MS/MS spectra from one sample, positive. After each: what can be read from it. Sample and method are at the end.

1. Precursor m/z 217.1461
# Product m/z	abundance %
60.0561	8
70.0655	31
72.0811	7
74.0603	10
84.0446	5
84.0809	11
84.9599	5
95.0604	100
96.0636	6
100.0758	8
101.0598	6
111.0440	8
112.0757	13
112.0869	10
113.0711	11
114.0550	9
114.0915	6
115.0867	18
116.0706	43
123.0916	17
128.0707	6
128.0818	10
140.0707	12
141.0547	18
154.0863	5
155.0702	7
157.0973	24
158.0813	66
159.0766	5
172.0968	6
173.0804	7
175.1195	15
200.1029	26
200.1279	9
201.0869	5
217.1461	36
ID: Small ions: 123.0916 C7H11N2+, 95.0604 C5H7N2+, 84.0809 C5H10N+, 72.0811 C4H10N+, 70.0655 C4H8N+. Often a marker: 70.0655 (proline immonium); isomers are possible. No formula scored well. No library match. RT = 0.4 min

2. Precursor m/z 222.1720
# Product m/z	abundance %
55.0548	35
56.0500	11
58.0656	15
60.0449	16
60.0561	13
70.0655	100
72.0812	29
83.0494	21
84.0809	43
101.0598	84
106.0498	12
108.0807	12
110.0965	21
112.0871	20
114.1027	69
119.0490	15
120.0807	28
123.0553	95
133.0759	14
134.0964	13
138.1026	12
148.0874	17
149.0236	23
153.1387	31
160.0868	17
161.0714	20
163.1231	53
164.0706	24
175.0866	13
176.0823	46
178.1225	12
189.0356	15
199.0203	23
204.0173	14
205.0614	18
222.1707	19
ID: Ion formula probably C11H20N5+. The call may need more than this one scan. RT = 0.4 min.
Peaks: 222.1707 precursor | 163.1231 C10H15N2+ loss of CH5N3 | 153.1387 C9H17N2+ loss of C2H3N3 | 148.0874 C8H10N3+ loss of C3H10N2 | 138.1026 C7H12N3+ loss of C4H8N2 | 134.0964 C9H12N+ loss of C2H8N4 | 133.0759 C8H9N2+ loss of C3H11N3 | 120.0807 C8H10N+ | 114.1027 C5H12N3+ | 112.0871 C5H10N3+ | 110.0965 C7H12N+ | 108.0807 C7H10N+ | 84.0809 C5H10N+ | 72.0812 C4H10N+ | 70.0655 C4H8N+ | 58.0656 C3H8N+ | 56.0500 C3H6N+ | 55.0548 C4H7+

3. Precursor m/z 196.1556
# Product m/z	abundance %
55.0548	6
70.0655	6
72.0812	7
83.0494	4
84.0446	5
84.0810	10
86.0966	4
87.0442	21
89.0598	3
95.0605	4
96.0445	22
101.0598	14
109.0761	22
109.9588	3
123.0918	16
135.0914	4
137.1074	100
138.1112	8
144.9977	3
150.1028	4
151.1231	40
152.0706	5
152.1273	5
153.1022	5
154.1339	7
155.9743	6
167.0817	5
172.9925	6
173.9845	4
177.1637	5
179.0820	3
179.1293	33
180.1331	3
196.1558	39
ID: Likely formula C9H17N5 ([M+H]+, ion C9H18N5+). RT = 0.4 min.
Peaks: 196.1558 precursor | 179.1293 C9H15N4+ loss of NH3 | 154.1339 C8H16N3+ loss of CH2N2 | 137.1074 C8H13N2+ loss of CH5N3 | 135.0914 C8H11N2+ loss of CH7N3 | 123.0918 C7H11N2+ loss of C2H7N3 | 109.0761 C6H9N2+ loss of C3H9N3 | 86.0966 C5H12N+ | 84.0810 C5H10N+ | 72.0812 C4H10N+ | 70.0655 C4H8N+ | 55.0548 C4H7+

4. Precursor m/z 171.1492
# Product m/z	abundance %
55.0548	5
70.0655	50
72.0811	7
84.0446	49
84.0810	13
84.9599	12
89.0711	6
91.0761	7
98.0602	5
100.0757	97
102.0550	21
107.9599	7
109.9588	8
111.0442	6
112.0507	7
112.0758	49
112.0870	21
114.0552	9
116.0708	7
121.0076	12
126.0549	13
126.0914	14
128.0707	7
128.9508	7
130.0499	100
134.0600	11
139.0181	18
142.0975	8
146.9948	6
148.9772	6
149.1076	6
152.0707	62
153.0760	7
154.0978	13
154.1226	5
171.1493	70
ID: Likely formula C9H18N2O ([M+H]+, ion C9H19N2O+). RT = 0.4 min.
Ranked candidates for C9H18N2O [M+H]+: 1-[(2R,5S)-5-ethyl-2-methylpiperazin-1-yl]ethanone, CCC1CN(C(C)=O)C(C)CN1, p=0.08 | N-(4-aminobutyl)pent-2-enamide, CCC=CC(=O)NCCCCN (in silico), p=0.04 | other, p=0.88
Peaks: 171.1493 precursor | 154.1226 C9H16NO+ loss of NH3 | 126.0914 C7H12NO+ loss of C2H7N | 112.0758 C6H10NO+ loss of C3H9N | 100.0757 C5H10NO+ loss of C4H9N | 98.0602 C5H8NO+ loss of C4H11N | 89.0711 C3H9N2O+ loss of C6H10 | 84.0810 C5H10N+ loss of C4H9NO | 84.0446 C4H6NO+ loss of C5H13N | 72.0811 C4H10N+ loss of C5H9NO | 70.0655 C4H8N+ | 55.0548 C4H7+

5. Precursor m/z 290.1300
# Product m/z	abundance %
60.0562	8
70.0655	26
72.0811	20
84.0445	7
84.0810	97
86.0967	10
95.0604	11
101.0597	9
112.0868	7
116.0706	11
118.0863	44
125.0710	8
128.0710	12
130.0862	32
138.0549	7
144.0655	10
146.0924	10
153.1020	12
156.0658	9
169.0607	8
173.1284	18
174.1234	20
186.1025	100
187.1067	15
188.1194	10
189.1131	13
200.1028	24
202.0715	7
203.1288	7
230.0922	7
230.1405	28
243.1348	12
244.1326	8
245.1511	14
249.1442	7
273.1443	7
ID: Small ions: 118.0863 C5H12NO2+, 116.0706 C5H10NO2+, 95.0604 C5H7N2+, 86.0967 C5H12N+, 84.0810 C5H10N+, 84.0445 C4H6NO+, 72.0811 C4H10N+, 70.0655 C4H8N+. Often a marker: 84.0810 (lysine or pipecolate immonium), 70.0655 (proline immonium); isomers are possible. No formula scored well. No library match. RT = 0.4 min

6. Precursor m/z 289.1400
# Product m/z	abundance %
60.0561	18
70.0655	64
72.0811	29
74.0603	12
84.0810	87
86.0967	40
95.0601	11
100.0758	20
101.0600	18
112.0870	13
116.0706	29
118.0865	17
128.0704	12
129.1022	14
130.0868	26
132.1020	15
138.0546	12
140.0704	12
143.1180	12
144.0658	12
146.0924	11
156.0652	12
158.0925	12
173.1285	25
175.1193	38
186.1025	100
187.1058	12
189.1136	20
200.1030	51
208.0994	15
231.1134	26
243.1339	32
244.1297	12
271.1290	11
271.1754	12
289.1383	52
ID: Mass differences fit H2O to 271.1290, CH2O2 to 243.1339. Small ions: 144.0658 C6H10NO3+, 118.0865 C5H12NO2+, 116.0706 C5H10NO2+, 95.0601 C5H7N2+, 86.0967 C5H12N+, 84.0810 C5H10N+, 74.0603 C3H8NO+, 72.0811 C4H10N+, 70.0655 C4H8N+. Often a marker: 86.0967 (leucine or isoleucine immonium), 84.0810 (lysine or pipecolate immonium), 70.0655 (proline immonium); isomers are possible. No formula scored well. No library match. RT = 0.4 min

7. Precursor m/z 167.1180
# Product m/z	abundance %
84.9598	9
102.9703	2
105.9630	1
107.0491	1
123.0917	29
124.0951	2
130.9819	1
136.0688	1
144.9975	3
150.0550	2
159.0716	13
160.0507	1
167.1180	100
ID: Ion formula probably C9H15N2O+. RT = 0.4 min.
Peaks: 167.1180 precursor | 123.0917 C7H11N2+ loss of C2H4O | 107.0491 C7H7O+ loss of C2H8N2

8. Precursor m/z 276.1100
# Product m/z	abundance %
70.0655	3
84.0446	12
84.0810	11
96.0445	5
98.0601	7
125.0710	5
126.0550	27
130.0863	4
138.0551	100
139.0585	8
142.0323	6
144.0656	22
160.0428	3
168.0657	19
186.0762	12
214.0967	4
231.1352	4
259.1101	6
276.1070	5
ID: [M+H-H2O]+ of C11H19NO8, probably N-Acetylmuramic Acid, CC(=O)NC1C(O)OC(CO)C(O)C1OC(C)C(=O)O. Class: Organooxygen compounds. RT = 0.4 min.
Ranked candidates: N-Acetylmuramic Acid, CC(=O)NC1C(O)OC(CO)C(O)C1OC(C)C(=O)O as [M+H-H2O]+, p=0.74 | CC(O)=NC1C2OCC(O2)C(O)C1OC(C)C(=O)O as [M+H]+, p=0.13 | other, p=0.13
Peaks: 276.1070 precursor | 186.0762 C8H12NO4+ loss of C3H6O3 | 168.0657 C8H10NO3+ | 144.0656 C6H10NO3+ | 138.0551 C7H8NO2+ | 126.0550 C6H8NO2+ | 98.0601 C5H8NO+ | 96.0445 C5H6NO+ | 84.0810 C5H10N+ | 84.0446 C4H6NO+

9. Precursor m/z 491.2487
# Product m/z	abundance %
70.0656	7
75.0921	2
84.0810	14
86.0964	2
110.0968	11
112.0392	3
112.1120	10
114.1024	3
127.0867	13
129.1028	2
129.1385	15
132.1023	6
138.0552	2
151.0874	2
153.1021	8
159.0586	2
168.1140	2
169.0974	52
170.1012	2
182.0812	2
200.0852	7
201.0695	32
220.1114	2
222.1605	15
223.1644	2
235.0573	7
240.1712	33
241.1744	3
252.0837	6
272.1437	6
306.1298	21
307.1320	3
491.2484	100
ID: Small ions: 129.1385 C7H17N2+, 112.1120 C7H14N+, 112.0392 C5H6NO2+, 110.0968 C7H12N+, 84.0810 C5H10N+, 70.0656 C4H8N+. Often a marker: 84.0810 (lysine or pipecolate immonium); isomers are possible. No formula scored well. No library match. RT = 0.4 min

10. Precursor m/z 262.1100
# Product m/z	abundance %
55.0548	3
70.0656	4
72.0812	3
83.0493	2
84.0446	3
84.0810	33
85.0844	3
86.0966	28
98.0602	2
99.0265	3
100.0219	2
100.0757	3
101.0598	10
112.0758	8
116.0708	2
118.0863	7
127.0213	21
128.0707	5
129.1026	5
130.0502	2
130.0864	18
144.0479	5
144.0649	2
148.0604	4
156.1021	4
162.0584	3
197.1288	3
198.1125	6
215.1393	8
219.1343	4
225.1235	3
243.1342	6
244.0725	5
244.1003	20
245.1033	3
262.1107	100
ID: Ion formula probably C11H20NO4S+. This scan alone may not settle the call. RT = 0.4 min.
Peaks: 262.1107 precursor | 244.1003 C11H18NO3S+ loss of H2O | 198.1125 C10H16NO3+ loss of CH4OS | 162.0584 C6H12NO2S+ | 156.1021 C8H14NO2+ | 148.0604 C5H10NO4+ | 144.0649 C6H10NO3+ | 144.0479 C6H10NOS+ | 130.0864 C6H12NO2+ | 130.0502 C5H8NO3+ | 128.0707 C6H10NO2+ | 127.0213 C6H7OS+ | 118.0863 C5H12NO2+ | 116.0708 C5H10NO2+ | 112.0758 C6H10NO+ | 101.0598 C5H9O2+ | 100.0757 C5H10NO+ | 100.0219 C4H6NS+ | 99.0265 C5H7S+ | 98.0602 C5H8NO+ | 86.0966 C5H12N+ | 84.0810 C5H10N+ | 84.0446 C4H6NO+ | 83.0493 C5H7O+ | 72.0812 C4H10N+ | 70.0656 C4H8N+ | 55.0548 C4H7+

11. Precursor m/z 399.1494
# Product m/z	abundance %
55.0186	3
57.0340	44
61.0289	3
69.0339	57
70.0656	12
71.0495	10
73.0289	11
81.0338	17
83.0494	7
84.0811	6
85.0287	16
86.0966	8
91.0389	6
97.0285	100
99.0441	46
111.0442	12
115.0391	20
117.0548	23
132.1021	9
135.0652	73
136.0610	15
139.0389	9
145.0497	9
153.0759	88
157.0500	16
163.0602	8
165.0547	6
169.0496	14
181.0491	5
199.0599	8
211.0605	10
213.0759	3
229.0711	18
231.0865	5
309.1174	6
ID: Small ions: 117.0548 C5H9O3+, 115.0391 C5H7O3+, 91.0389 C3H7O3+, 86.0966 C5H12N+, 85.0287 C4H5O2+, 84.0811 C5H10N+, 73.0289 C3H5O2+, 70.0656 C4H8N+, 57.0340 C3H5O+. No formula scored well. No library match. RT = 0.4 min

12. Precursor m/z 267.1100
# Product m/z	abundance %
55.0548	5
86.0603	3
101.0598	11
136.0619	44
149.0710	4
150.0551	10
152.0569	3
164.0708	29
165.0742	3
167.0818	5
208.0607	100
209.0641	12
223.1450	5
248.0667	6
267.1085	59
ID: Formula candidates: C11H15N4O4+ (score 0.67, explains 86%). Top candidate: [M+H]+ of C11H14N4O4. If C11H15N4O4+: fragments: 208.0607 C10H10NO4+, 167.0818 C8H11N2O2+, 164.0708 C9H10NO2+, 150.0551 C8H8NO2+, 101.0598 C5H9O2+, 55.0548 C4H7+. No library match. RT = 0.4 min

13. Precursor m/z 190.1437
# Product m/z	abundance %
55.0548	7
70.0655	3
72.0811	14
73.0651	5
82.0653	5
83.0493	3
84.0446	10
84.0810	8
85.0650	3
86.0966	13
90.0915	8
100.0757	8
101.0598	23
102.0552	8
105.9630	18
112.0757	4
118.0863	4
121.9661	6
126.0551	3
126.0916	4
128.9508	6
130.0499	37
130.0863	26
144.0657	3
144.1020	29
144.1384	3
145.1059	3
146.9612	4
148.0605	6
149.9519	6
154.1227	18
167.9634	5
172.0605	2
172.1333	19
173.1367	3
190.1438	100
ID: Likely formula C9H19NO3 ([M+H]+, ion C9H20NO3+). RT = 0.4 min.
Peaks: 190.1438 precursor | 172.1333 C9H18NO2+ loss of H2O | 154.1227 C9H16NO+ loss of 2 H2O | 144.1384 C8H18NO+ loss of CH2O2 | 144.1020 C7H14NO2+ loss of C2H6O | 130.0863 C6H12NO2+ loss of C3H8O | 126.0916 C7H12NO+ loss of C2H8O2 | 118.0863 C5H12NO2+ loss of C4H8O | 112.0757 C6H10NO+ loss of C3H10O2 | 102.0552 C4H8NO2+ loss of C5H12O | 101.0598 C5H9O2+ loss of C4H11NO | 100.0757 C5H10NO+ loss of C4H10O2 | 90.0915 C4H12NO+ | 86.0966 C5H12N+ | 85.0650 C5H9O+ | 84.0810 C5H10N+ | 84.0446 C4H6NO+ | 83.0493 C5H7O+ | 82.0653 C5H8N+ | 73.0651 C4H9O+ | 72.0811 C4H10N+ | 70.0655 C4H8N+ | 55.0548 C4H7+

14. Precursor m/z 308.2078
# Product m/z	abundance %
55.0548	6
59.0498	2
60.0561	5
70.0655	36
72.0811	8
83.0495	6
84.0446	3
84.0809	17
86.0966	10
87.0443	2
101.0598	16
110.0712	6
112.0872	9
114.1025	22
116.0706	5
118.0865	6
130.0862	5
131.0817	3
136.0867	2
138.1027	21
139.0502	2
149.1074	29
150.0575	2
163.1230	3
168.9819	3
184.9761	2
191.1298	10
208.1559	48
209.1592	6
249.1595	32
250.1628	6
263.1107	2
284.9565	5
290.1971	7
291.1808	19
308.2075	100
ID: Mass differences fit NH3 to 291.1808, H2O to 290.1971. Small ions: 118.0865 C5H12NO2+, 116.0706 C5H10NO2+, 87.0443 C4H7O2+, 86.0966 C5H12N+, 84.0809 C5H10N+, 84.0446 C4H6NO+, 72.0811 C4H10N+, 70.0655 C4H8N+, 55.0548 C4H7+. Often a marker: 86.0966 (leucine or isoleucine immonium), 84.0809 (lysine or pipecolate immonium), 70.0655 (proline immonium); isomers are possible. No formula scored well. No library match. RT = 0.4 min

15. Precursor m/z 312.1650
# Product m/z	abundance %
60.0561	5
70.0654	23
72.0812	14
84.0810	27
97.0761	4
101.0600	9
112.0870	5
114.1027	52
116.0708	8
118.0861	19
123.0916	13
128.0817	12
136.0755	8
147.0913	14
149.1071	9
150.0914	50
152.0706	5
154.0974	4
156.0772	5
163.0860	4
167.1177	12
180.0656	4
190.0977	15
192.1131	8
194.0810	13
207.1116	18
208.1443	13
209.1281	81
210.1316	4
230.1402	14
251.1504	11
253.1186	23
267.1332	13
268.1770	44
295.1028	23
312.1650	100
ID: Mass differences fit CO2 to 268.1770. Small ions: 149.1071 C9H13N2+, 147.0913 C9H11N2+, 123.0916 C7H11N2+, 118.0861 C5H12NO2+, 116.0708 C5H10NO2+, 97.0761 C5H9N2+, 84.0810 C5H10N+, 72.0812 C4H10N+, 70.0654 C4H8N+. Often a marker: 84.0810 (lysine or pipecolate immonium), 70.0654 (proline immonium); isomers are possible. No formula scored well. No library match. RT = 0.5 min

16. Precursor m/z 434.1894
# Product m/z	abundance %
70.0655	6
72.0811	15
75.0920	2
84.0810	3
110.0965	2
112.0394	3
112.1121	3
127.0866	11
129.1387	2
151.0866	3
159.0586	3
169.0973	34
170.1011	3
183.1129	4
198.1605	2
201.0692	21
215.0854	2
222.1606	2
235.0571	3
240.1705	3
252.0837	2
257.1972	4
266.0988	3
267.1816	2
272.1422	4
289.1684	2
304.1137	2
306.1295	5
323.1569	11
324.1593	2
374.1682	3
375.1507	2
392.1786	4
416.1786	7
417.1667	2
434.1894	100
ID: Likely formula C17H31N5O4S2 ([M+H]+, ion C17H32N5O4S2+). Class: Carboxylic acids and derivatives. RT = 0.5 min.
Peaks: 434.1894 precursor | 416.1786 C17H30N5O3S2+ loss of H2O | 392.1786 C15H30N5O3S2+ loss of C2H2O | 375.1507 C15H27N4O3S2+ loss of C2H5NO | 374.1682 C15H28N5O2S2+ loss of C2H4O2 | 323.1569 C12H27N4O2S2+ | 289.1684 C12H25N4O2S+ | 272.1422 C12H22N3O2S+ | 267.1816 C13H23N4O2+ | 266.0988 C9H20N3O2S2+ | 257.1972 C12H25N4O2+ | 240.1705 C12H22N3O2+ | 222.1606 C12H20N3O+ | 198.1605 C10H20N3O+ | 183.1129 C9H15N2O2+ | 169.0973 C8H13N2O2+ | 159.0586 C6H11N2OS+ | 151.0866 C8H11N2O+ | 129.1387 C7H17N2+ | 127.0866 C6H11N2O+ | 112.1121 C7H14N+ | 112.0394 C5H6NO2+ | 110.0965 C7H12N+ | 84.0810 C5H10N+ | 75.0920 C3H11N2+ | 72.0811 C4H10N+ | 70.0655 C4H8N+

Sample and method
Sample origin: Rattus norvegicus
Mass spectrometer: Q Exactive
This injection: material: feces
Title: ONR RatStudy
Keywords: Sleep Deprivation
Accession: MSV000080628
